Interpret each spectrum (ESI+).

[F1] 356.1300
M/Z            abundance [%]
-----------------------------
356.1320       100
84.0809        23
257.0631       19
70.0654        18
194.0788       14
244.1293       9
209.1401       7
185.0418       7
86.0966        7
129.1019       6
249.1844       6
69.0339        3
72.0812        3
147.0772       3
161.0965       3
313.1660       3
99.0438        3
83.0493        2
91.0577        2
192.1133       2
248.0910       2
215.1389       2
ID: Precursor loses C6H10O5 to 194.0788. By mass alone: 86.0966 C5H12N+, 84.0809 C5H10N+, 72.0812 C4H10N+, 70.0654 C4H8N+, 69.0339 C4H5O+. Retention 39 s.

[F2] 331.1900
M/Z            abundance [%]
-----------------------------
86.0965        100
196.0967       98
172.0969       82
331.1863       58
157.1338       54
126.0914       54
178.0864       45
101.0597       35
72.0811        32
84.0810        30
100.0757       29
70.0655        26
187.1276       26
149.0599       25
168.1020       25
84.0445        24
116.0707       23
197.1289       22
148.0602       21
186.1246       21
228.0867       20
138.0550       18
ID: By mass alone: 116.0707 C5H10NO2+, 86.0965 C5H12N+, 84.0810 C5H10N+, 84.0445 C4H6NO+, 72.0811 C4H10N+, 70.0655 C4H8N+. Retention 36 s.

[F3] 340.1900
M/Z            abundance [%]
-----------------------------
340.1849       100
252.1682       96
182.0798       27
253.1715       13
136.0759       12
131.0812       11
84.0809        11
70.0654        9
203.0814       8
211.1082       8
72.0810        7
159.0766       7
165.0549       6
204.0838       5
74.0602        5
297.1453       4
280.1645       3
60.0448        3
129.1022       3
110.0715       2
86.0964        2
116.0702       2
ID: By mass alone: 131.0812 C5H11N2O2+, 84.0809 C5H10N+, 72.0810 C4H10N+, 70.0654 C4H8N+. Retention 35 s.

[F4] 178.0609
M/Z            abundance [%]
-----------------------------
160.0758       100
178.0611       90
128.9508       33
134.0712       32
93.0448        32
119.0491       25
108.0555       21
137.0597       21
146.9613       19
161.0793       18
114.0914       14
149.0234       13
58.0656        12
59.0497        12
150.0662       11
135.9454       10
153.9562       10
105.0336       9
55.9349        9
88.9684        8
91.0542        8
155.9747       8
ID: Likely formula C8H7N3O2 ([M+H]+, ion C8H8N3O2+). Retention 40 s.

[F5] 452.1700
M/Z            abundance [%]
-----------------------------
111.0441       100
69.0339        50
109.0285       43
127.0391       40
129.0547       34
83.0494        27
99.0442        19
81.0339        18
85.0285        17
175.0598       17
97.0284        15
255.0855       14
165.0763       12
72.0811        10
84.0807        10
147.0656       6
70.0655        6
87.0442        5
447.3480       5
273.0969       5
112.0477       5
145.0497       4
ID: Ranked ion formulas (unconfirmed): C25H26NO7+ (score 0.51, explains 97%). The first would be C25H25NO7 as [M+H]+. Assuming C25H26NO7+: assigned ions: 273.0969 C12H17O7+, 255.0855 C12H15O6+, 175.0598 C7H11O5+, 165.0763 C6H13O5+, 147.0656 C6H11O4+, 129.0547 C6H9O3+, 127.0391 C6H7O3+, 111.0441 C6H7O2+, 109.0285 C6H5O2+, 99.0442 C5H7O2+, 97.0284 C5H5O2+, 87.0442 C4H7O2+, 85.0285 C4H5O2+, 84.0807 C5H10N+, 83.0494 C5H7O+, 81.0339 C5H5O+, 72.0811 C4H10N+, 70.0655 C4H8N+, 69.0339 C4H5O+. Retention 41 s.

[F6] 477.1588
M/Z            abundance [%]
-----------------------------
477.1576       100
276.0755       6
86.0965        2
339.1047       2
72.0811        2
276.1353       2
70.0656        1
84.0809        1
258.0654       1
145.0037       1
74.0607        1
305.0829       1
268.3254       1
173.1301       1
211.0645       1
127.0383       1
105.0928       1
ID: By mass alone: 86.0965 C5H12N+, 84.0809 C5H10N+, 74.0607 C3H8NO+, 72.0811 C4H10N+, 70.0656 C4H8N+. Retention 39 s.

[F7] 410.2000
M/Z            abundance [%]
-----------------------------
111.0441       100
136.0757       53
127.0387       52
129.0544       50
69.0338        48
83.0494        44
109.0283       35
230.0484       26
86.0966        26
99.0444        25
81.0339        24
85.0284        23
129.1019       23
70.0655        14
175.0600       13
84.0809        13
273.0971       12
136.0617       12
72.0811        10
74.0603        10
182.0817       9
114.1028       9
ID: By mass alone: 99.0444 C5H7O2+, 86.0966 C5H12N+, 85.0284 C4H5O2+, 84.0809 C5H10N+, 83.0494 C5H7O+, 81.0339 C5H5O+, 74.0603 C3H8NO+, 72.0811 C4H10N+, 70.0655 C4H8N+, 69.0338 C4H5O+. Retention 38 s.

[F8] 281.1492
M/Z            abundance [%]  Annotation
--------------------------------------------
281.1492       100            C14H21N2O4+ precursor
72.0811        91             C4H10N+
101.0598       45             C5H9O2+
99.0441        38             C5H7O2+
181.0973       29             C9H13N2O2+
55.0548        28             C4H7+
163.0867       25             C9H11N2O+
136.0757       18             C8H10NO+
135.0917       15             C8H11N2+
182.0811       14             C9H12NO3+ (C5H9NO lost)
83.0493        10             C5H7O+
219.0522       9
123.0793       7
84.0809        6              C5H10N+
86.0965        6              C5H12N+
129.0547       5              C6H9O3+
165.0548       5              C9H9O3+
70.0656        5              C4H8N+
238.1658       5
69.0339        5              C4H5O+
165.0910       5              C10H13O2+
169.0583       5
ID: Likely formula C14H20N2O4 ([M+H]+, ion C14H21N2O4+). This scan alone may not settle the call. Retention 36 s.
Candidates for C14H20N2O4 [M+H]+, with the chance of each: Val-Tyr, CC(C)C(N)C(=O)NC(Cc1ccc(O)cc1)C(=O)O, p=11% | CCCC(N)C(=O)NC(Cc1ccc(O)cc1)C(=O)O, p=4% | something else, p=85%

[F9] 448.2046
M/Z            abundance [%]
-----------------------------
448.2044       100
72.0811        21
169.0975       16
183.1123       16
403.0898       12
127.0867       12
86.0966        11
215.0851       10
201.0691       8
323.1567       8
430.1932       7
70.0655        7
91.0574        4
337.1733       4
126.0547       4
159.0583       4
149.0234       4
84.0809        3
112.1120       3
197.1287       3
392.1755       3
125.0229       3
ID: Precursor loses H2O to 430.1932. By mass alone: 112.1120 C7H14N+, 86.0966 C5H12N+, 84.0809 C5H10N+, 72.0811 C4H10N+, 70.0655 C4H8N+. Ranked ion formulas (unconfirmed): C26H30N3O2S+ (score 0.26, explains 87%); C23H28F2N3O4+ (score 0.16, explains 90%). Retention 40 s.

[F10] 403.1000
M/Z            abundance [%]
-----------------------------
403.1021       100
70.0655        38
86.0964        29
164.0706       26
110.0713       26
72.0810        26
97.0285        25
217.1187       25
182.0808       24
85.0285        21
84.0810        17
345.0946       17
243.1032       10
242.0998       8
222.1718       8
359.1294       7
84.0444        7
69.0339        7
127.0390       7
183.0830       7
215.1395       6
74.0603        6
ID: By mass alone: 86.0964 C5H12N+, 85.0285 C4H5O2+, 84.0810 C5H10N+, 84.0444 C4H6NO+, 74.0603 C3H8NO+, 72.0810 C4H10N+, 70.0655 C4H8N+, 69.0339 C4H5O+. Ranked ion formulas (unconfirmed): C16H23N2O6S2+ (score 0.13, explains 94%). Retention 37 s.

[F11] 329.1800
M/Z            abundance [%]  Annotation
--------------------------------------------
186.1238       100            C8H16N3O2+
116.0707       41             C5H10NO2+
72.0811        38             C4H10N+
214.1188       29             C9H16N3O3+
169.0972       19             C8H13N2O2+
141.1024       18             C7H13N2O+
70.0655        18             C4H8N+
84.0810        15             C5H10N+
127.0866       12             C6H11N2O+
180.0885       10             C9H12N2O2+•
130.0864       9              C6H12NO2+
98.9841        8
187.1271       8
86.0966        6              C5H12N+
110.0716       4              C5H8N3+
111.0442       4
82.0655        3
84.0445        2
129.1023       2
112.0759       2
100.0762       2
213.0876       2
ID: Tentatively Asn-Val-Pro, CC(C)C(NC(=O)C(N)CC(N)=O)C(=O)N1CCCC1C(=O)O or a related isomer (C14H24N4O5, [M+H]+). Retention 39 s.
Candidates for C14H24N4O5 [M+H]+, with the chance of each: Asn-Val-Pro, CC(C)C(NC(=O)C(N)CC(N)=O)C(=O)N1CCCC1C(=O)O, p=60% | something else, p=40%

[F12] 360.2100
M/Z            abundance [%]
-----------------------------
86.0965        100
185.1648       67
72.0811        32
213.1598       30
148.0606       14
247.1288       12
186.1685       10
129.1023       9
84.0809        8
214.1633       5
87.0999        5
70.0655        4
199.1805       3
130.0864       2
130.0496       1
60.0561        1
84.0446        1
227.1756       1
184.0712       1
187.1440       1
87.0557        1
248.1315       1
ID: By mass alone: 86.0965 C5H12N+, 84.0809 C5H10N+, 72.0811 C4H10N+. Retention 40 s.

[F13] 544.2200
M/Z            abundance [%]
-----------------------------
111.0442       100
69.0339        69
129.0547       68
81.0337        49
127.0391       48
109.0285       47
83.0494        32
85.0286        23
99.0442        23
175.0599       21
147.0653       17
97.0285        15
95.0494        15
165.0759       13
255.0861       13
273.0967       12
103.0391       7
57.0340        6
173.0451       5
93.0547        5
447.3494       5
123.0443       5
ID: By mass alone: 103.0391 C4H7O3+, 93.0547 C3H9O3+, 85.0286 C4H5O2+, 69.0339 C4H5O+, 57.0340 C3H5O+. Ranked ion formulas (unconfirmed): C28H34NO10+ (score 0.13, explains 100%). Retention 41 s.

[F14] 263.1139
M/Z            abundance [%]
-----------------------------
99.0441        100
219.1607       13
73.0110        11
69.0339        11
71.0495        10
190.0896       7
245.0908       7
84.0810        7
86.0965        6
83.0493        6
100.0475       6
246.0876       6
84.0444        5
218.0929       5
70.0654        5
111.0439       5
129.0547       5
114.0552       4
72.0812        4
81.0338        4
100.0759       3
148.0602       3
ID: Ranked ion formulas (unconfirmed): C12H15N4O3+ (score 0.65, explains 75%). The first would be C12H14N4O3 as [M+H]+. Assuming C12H15N4O3+: fragment formulas: 246.0876 C12H12N3O3+, 218.0929 C11H12N3O2+, 129.0547 C6H9O3+, 114.0552 C5H8NO2+, 111.0439 C6H7O2+, 99.0441 C5H7O2+, 84.0810 C5H10N+, 84.0444 C4H6NO+, 83.0493 C5H7O+, 71.0495 C4H7O+, 70.0654 C4H8N+, 69.0339 C4H5O+. Retention 37 s.

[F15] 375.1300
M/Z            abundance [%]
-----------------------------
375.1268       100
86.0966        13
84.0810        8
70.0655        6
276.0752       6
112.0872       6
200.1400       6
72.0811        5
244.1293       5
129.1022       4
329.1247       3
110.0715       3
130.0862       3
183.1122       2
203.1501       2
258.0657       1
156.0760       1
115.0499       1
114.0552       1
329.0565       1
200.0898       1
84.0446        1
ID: Precursor loses CH2O2 to 329.1247. Ranked ion formulas (unconfirmed): C17H19N4O6+ (score 0.54, explains 91%). The first would be C17H18N4O6 as [M+H]+. Assuming C17H19N4O6+: fragment formulas: 329.1247 C16H17N4O4+, 276.0752 C16H10N3O2+, 183.1122 C9H15N2O2+, 156.0760 C6H10N3O2+, 130.0862 C6H12NO2+, 129.1022 C6H13N2O+, 115.0499 C4H7N2O2+, 114.0552 C5H8NO2+, 112.0872 C5H10N3+, 110.0715 C5H8N3+, 86.0966 C5H12N+, 84.0810 C5H10N+, 84.0446 C4H6NO+, 72.0811 C4H10N+, 70.0655 C4H8N+. Retention 36 s.

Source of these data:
Organism: Rattus norvegicus
Acquired on: Q Exactive
Study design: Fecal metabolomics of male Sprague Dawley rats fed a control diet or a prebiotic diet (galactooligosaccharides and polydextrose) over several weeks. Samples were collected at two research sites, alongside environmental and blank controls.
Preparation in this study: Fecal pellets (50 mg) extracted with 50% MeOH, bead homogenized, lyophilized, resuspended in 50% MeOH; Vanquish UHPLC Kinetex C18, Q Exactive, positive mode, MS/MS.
Material: feces
Data set: ONR RatStudy
Repository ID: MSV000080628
